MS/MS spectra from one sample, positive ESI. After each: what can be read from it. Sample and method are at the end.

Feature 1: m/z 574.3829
mz[104.1101] = 29 | mz[105.1139] = 3 | mz[146.9828] = 27 | mz[176.9948] = 4 | mz[184.0777] = 5 [C12H10NO+] | mz[367.3185] = 4 | mz[368.3171] = 3 | mz[369.3330] = 19 | mz[370.3412] = 6 | mz[471.2867] = 2 | mz[513.2909] = 17 | mz[514.2985] = 3 | mz[515.2184] = 7 | mz[515.3073] = 100 [C25H49NaO7P+] | mz[516.2319] = 4 | mz[516.3142] = 30 | mz[517.3181] = 7 | mz[574.3816] = 10 [precursor]
Result: Likely formula C28H58NO7P ([M+Na]+, ion C28H58NNaO7P+). Class: Glycerophospholipids. Retention 395 s.

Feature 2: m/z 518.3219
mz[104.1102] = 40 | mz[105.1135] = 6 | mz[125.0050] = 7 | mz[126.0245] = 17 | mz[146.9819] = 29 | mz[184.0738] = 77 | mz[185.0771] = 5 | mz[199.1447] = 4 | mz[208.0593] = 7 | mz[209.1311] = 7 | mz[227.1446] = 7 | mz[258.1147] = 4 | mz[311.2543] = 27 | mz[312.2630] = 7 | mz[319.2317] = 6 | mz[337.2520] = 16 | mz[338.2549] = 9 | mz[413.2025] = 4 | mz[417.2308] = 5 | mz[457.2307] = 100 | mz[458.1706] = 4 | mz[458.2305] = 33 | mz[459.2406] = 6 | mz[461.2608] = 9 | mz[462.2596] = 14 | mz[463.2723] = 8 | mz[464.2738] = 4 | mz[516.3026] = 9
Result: Likely formula C26H48NO7P ([M+H]+, ion C26H49NO7P+). Much of the strong signal is not assigned to this ion. Retention 332 s.

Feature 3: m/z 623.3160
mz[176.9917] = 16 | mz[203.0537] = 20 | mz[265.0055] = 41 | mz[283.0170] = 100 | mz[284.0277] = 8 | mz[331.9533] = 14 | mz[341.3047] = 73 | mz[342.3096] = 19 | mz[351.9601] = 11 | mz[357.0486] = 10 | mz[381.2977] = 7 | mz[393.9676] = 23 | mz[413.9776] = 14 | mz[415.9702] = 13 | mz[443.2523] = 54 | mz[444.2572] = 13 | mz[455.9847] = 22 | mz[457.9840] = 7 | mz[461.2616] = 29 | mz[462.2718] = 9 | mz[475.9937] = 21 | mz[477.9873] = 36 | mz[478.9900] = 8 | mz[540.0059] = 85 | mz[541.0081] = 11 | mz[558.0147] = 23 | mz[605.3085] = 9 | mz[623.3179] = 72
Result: Tentative composition C27H53NaO12P+. Retention 398 s.

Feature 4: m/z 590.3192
mz[104.1109] = 68 | mz[105.1145] = 9 | mz[121.1092] = 4 | mz[131.0888] = 4 | mz[133.1070] = 7 | mz[145.0945] = 4 | mz[146.9831] = 56 | mz[159.1169] = 5 [C12H15+] | mz[173.1354] = 4 | mz[176.9893] = 5 | mz[184.0723] = 14 | mz[213.1603] = 4 | mz[309.0967] = 4 | mz[322.1056] = 4 | mz[385.2453] = 5 | mz[455.2937] = 4 | mz[459.2470] = 7 | mz[471.2292] = 6 | mz[471.2790] = 4 | mz[472.2505] = 7 | mz[475.2834] = 8 | mz[487.2049] = 9 | mz[531.1149] = 5 | mz[531.1589] = 5 | mz[531.2452] = 100 [C27H41NaO7P+] | mz[532.2541] = 23 | mz[533.1523] = 6 | mz[533.2534] = 5
Result: Tentatively the lipid LPC 22:6 (C30H50NO7P, [M+Na]+). Retention 348 s.

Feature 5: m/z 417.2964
mz[107.0509] = 2 | mz[120.0842] = 4 | mz[184.0712] = 8 | mz[335.2929] = 2 | mz[346.2143] = 2 | mz[377.2996] = 3 | mz[378.3071] = 3 | mz[399.2261] = 10 | mz[399.2845] = 100 [C24H40NaO3+] | mz[400.2736] = 24 | mz[401.2951] = 3 | mz[417.2986] = 21 [precursor]
Result: Tentative composition C24H42NaO4+. May be an in-source fragment. Retention 453 s.

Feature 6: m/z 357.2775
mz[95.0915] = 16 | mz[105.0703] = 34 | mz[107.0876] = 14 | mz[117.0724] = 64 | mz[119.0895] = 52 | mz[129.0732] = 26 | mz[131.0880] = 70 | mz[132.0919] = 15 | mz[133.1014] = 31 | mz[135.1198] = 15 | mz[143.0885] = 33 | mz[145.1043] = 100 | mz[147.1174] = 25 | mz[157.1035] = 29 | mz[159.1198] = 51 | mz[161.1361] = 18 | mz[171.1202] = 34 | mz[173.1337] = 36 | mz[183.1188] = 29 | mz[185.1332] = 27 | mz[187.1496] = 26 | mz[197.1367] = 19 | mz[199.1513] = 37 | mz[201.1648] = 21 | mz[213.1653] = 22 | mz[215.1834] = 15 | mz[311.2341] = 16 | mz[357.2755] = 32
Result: Mass differences fit C2H6O to 311.2341. Fragments with one fitting formula: 107.0876 C8H11+. Formula: undetermined. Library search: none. Retention 433 s.

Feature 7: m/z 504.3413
mz[104.0733] = 2 | mz[104.1109] = 35 | mz[105.1088] = 3 | mz[146.9837] = 7 | mz[184.0741] = 7 | mz[401.2372] = 3 | mz[443.2483] = 7 | mz[445.1162] = 4 | mz[445.2660] = 100 [C21H43NaO6P+] | mz[446.2699] = 27 | mz[447.2746] = 6 | mz[459.1952] = 2 | mz[459.2375] = 3
Result: Tentatively the lipid LPC O-16:0 (C24H52NO6P, [M+Na]+). Retention 363 s.

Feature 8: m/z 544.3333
mz[100.0803] = 4 | mz[104.1095] = 34 | mz[105.1082] = 4 | mz[125.0037] = 4 | mz[140.0594] = 6 | mz[142.9408] = 14 | mz[146.9367] = 7 | mz[146.9841] = 73 [C4H4O4P+] | mz[147.9905] = 6 | mz[164.9705] = 4 | mz[176.9929] = 6 [C3H7NaO5P+] | mz[184.0746] = 74 | mz[185.0800] = 7 | mz[265.2596] = 8 | mz[339.2167] = 11 | mz[339.2842] = 56 | mz[340.2861] = 9 | mz[341.2954] = 5 | mz[361.2691] = 5 | mz[445.2461] = 4 | mz[459.2471] = 4 [C21H41NaO7P+] | mz[468.2724] = 4 | mz[485.1691] = 11 | mz[485.2607] = 100 [C23H43NaO7P+] | mz[486.2280] = 16 | mz[486.2662] = 41 | mz[487.2477] = 8 | mz[544.3347] = 13 [precursor]
Result: Likely formula C26H52NO7P ([M+Na]+, ion C26H52NNaO7P+). Class: Glycerophospholipids. Retention 359 s.

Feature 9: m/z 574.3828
mz[104.1089] = 29 [C5H14NO+] | mz[105.1228] = 5 | mz[109.1029] = 7 [C8H13+] | mz[146.9845] = 100 [C4H4O4P+] | mz[153.1170] = 5 | mz[164.9947] = 10 | mz[167.1486] = 5 | mz[176.9902] = 5 | mz[184.0762] = 24 [C12H10NO+] | mz[195.1483] = 8 | mz[275.1139] = 8 | mz[293.2828] = 5 | mz[313.2869] = 5 | mz[341.2914] = 5 | mz[367.2569] = 6 | mz[367.3135] = 17 | mz[368.3233] = 8 | mz[369.2834] = 11 [C25H37O2+] | mz[369.3327] = 76 | mz[370.2896] = 5 | mz[370.3326] = 15 [C22H44NO3+] | mz[469.2464] = 5 | mz[513.1569] = 6 | mz[513.2937] = 91 | mz[514.2574] = 13 | mz[514.3036] = 29 | mz[515.3074] = 32 [C25H49NaO7P+] | mz[516.3313] = 7
Result: Tentatively the lipid LPC 20:0 (C28H58NO7P, [M+Na]+). This scan alone may not settle the call. Retention 389 s.

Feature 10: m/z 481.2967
mz[107.0886] = 40 | mz[109.1027] = 24 [C8H13+] | mz[119.0877] = 20 | mz[133.1029] = 32 [C10H13+] | mz[135.1180] = 21 [C10H15+] | mz[145.1033] = 63 | mz[147.1196] = 79 [C8H19S+] | mz[157.1039] = 23 [C9H17S+] | mz[159.1178] = 53 [C12H15+] | mz[161.1344] = 38 | mz[163.1522] = 24 | mz[173.1359] = 55 [C10H21S+] | mz[187.1474] = 29 [C14H19+] | mz[199.1492] = 20 [C15H19+] | mz[201.1644] = 34 [C15H21+] | mz[213.1633] = 48 [C16H21+] | mz[215.1782] = 31 [C16H23+] | mz[227.1798] = 20 [C17H23+] | mz[231.1761] = 22 | mz[253.1957] = 45 [C19H25+] | mz[255.2089] = 44 [C19H27+] | mz[257.2267] = 62 [C19H29+] | mz[271.2060] = 35 [C19H27O+] | mz[271.2418] = 39 [C20H31+] | mz[365.3169] = 100 | mz[366.3231] = 28 | mz[383.3284] = 98 [C27H43O+] | mz[384.3327] = 25
Result: Likely formula C27H48O7S ([M+H-2H2O]+, ion C27H45O5S+). Class: Steroids and steroid derivatives. Retention 326 s.
Chance of each structure for C27H48O7S [M+H-2H2O]+: CC(CCCC(C)C1CCC2C3C(O)CC4CC(O)CCC4(C)C3CC(O)C12C)COS(=O)(=O)O (in silico): 10%; something else: 90%

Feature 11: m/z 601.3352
mz[104.1128] = 13 | mz[109.1057] = 9 | mz[145.0981] = 4 | mz[150.0504] = 4 | mz[159.1160] = 6 [C12H15+] | mz[160.1251] = 3 | mz[173.1335] = 3 | mz[178.0887] = 3 | mz[181.0128] = 5 [C8H5O5+] | mz[184.0753] = 8 | mz[187.1500] = 5 [C14H19+] | mz[193.1992] = 4 | mz[199.0204] = 43 | mz[200.0274] = 4 | mz[217.0346] = 100 [C8H9O7+] | mz[218.0336] = 6 | mz[219.0372] = 4 | mz[233.2272] = 3 | mz[255.2147] = 3 | mz[267.2720] = 4 | mz[275.1153] = 3 | mz[285.2735] = 6 | mz[325.2682] = 3 | mz[341.3033] = 50 [C21H41O3+] | mz[342.2229] = 7 | mz[342.2948] = 8 | mz[367.3332] = 11 | mz[368.3234] = 3
Result: Tentatively the lipid LPI 18:0 (C27H53O12P, [M+H]+). This scan alone may not settle the call. Retention 392 s.

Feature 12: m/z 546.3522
mz[95.0893] = 11 | mz[104.1103] = 19 | mz[139.1083] = 6 [C7H16NaO+] | mz[140.0748] = 9 | mz[146.9854] = 100 [C4H4O4P+] | mz[151.1414] = 6 | mz[165.0022] = 9 | mz[175.0968] = 6 [C8H15O4+] | mz[184.0733] = 81 | mz[218.1118] = 6 | mz[249.1577] = 6 | mz[253.1467] = 6 | mz[267.2644] = 7 | mz[303.2905] = 7 [C18H39O3+] | mz[339.2910] = 7 | mz[341.3043] = 65 [C21H41O3+] | mz[342.3055] = 28 | mz[343.2339] = 6 | mz[365.2783] = 7 | mz[391.2231] = 8 | mz[395.3325] = 6 | mz[485.2255] = 8 | mz[485.2656] = 18 | mz[486.2427] = 6 | mz[487.2789] = 57 [C23H45NaO7P+] | mz[488.2262] = 6 | mz[488.2884] = 21 | mz[546.3566] = 15 [precursor]
Result: Likely the lipid LPC 18:0 (C26H54NO7P, [M+Na]+). Retention 379 s.

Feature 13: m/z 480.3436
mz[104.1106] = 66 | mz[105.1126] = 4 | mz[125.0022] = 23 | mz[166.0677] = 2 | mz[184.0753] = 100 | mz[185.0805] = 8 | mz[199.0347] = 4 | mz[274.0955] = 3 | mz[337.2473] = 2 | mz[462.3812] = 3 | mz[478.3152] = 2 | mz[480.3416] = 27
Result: The ion is C24H51NO6P+. Retention 347 s.

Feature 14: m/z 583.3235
mz[97.1102] = 5 | mz[98.9877] = 16 | mz[109.0970] = 5 | mz[155.0129] = 100 | mz[156.0180] = 4 | mz[163.0628] = 3 | mz[165.1607] = 3 | mz[181.1169] = 3 | mz[184.0756] = 9 | mz[243.0270] = 4 | mz[250.2685] = 3 | mz[267.2709] = 9 [C18H35O+] | mz[268.2802] = 4 | mz[275.1136] = 3 | mz[285.2857] = 4 | mz[317.0688] = 10 | mz[341.3011] = 31 | mz[342.3059] = 11 | mz[347.2545] = 3 | mz[399.3200] = 3 | mz[425.3248] = 3 | mz[437.1818] = 3
Result: Likely the lipid LPI 18:0 (C27H53O12P, [M+H-H2O]+). Retention 400 s.

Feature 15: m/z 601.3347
mz[95.0910] = 3 | mz[98.9875] = 4 | mz[155.0123] = 17 | mz[173.0214] = 4 [C3H10O6P+] | mz[261.0382] = 5 | mz[267.2712] = 4 [C18H35O+] | mz[335.0759] = 3 | mz[341.3026] = 100 [C21H41O3+] | mz[342.3061] = 30 | mz[343.3074] = 3
Result: Likely the lipid LPI 18:0 (C27H53O12P, [M+H]+). Retention 398 s.

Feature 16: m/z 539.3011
mz[121.0999] = 8 | mz[126.0255] = 8 | mz[148.0072] = 36 | mz[161.1310] = 9 | mz[175.1494] = 11 [C13H19+] | mz[184.0737] = 10 | mz[201.1638] = 20 | mz[213.1661] = 12 | mz[215.1828] = 10 [C13H27S+] | mz[255.2087] = 13 | mz[273.2229] = 7 | mz[283.2390] = 8 | mz[379.2975] = 17 | mz[395.2553] = 11 | mz[405.3093] = 15 | mz[413.2599] = 10 [C19H41O7S+] | mz[423.3179] = 56 | mz[424.3207] = 11 | mz[437.1987] = 12 [C21H34NaO6S+] | mz[441.3302] = 94 [C27H46NaO3+] | mz[442.3426] = 24 | mz[459.3432] = 100 [C27H48NaO4+] | mz[460.3459] = 29 | mz[461.3540] = 9 | mz[484.2664] = 14 | mz[504.3174] = 16 | mz[505.3195] = 9 [C27H46NaO7+] | mz[506.3351] = 10
Result: Tentative composition C27H48NaO7S+. This scan alone may not settle the call. Retention 322 s.

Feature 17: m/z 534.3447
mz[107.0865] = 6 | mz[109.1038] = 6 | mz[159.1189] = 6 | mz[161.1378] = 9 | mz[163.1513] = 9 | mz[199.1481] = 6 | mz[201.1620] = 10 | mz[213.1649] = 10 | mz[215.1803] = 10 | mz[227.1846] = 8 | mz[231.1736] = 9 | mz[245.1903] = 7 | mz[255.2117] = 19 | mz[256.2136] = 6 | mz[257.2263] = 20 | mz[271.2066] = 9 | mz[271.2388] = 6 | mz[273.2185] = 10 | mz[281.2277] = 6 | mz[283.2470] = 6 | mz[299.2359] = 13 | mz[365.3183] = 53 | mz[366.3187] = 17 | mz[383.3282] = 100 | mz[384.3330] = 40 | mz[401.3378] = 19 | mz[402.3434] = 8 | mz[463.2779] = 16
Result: The ion is C27H52NO7S+. This scan alone may not settle the call. Retention 326 s.

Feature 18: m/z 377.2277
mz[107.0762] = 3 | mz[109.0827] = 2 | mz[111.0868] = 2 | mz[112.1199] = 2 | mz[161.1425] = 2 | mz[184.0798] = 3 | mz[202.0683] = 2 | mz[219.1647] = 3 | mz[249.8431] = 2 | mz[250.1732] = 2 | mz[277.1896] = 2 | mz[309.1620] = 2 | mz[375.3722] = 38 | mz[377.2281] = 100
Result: Tentative composition C20H34NaO5+. Another ion of the same compound would help confirm this. Retention 401 s.

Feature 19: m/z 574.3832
mz[109.1057] = 4 | mz[111.1194] = 5 | mz[125.1368] = 4 | mz[140.0629] = 4 | mz[146.9527] = 6 | mz[146.9832] = 100 [C4H4O4P+] | mz[147.9897] = 6 | mz[165.0002] = 6 | mz[184.0752] = 19 | mz[195.1451] = 6 | mz[235.0840] = 4 | mz[240.0945] = 4 | mz[367.3315] = 14 | mz[369.2719] = 10 | mz[369.3339] = 87 [C23H45O3+] | mz[370.3301] = 23 [C22H44NO3+] | mz[371.3410] = 7 | mz[457.2713] = 4 [C24H42O6P+] | mz[513.2838] = 8 | mz[515.1686] = 5 | mz[515.2477] = 9 | mz[515.3042] = 48 | mz[516.2488] = 4 | mz[516.3151] = 16 [C26H47NO7P+] | mz[517.3449] = 4 | mz[572.2811] = 4 | mz[572.3718] = 6 | mz[574.3815] = 24 [precursor]
Result: Tentatively the lipid LPC 22:3 (C30H56NO7P, [M+H]+). Retention 387 s.

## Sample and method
Source given for the study: animalia
Mass spectrometer: maXis
Preparation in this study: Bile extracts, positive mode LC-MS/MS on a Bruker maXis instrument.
Method: positive mode LC-MS/MS, maXis
Material: bile
Project: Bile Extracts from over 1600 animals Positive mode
